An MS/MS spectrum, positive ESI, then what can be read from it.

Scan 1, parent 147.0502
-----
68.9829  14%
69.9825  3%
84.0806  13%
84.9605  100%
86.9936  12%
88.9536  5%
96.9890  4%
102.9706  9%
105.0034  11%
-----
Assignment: Mass differences fit C3H6 to 105.0034. Formula: undetermined. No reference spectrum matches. Retention time: 13 s.

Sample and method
Organism or sample type: Acinonyx jubatus
Instrument: maXis
Health: healthy
Treatment: original diet (Special Beef)
Material: feces
Method: C18 positive ESI maXis
Study: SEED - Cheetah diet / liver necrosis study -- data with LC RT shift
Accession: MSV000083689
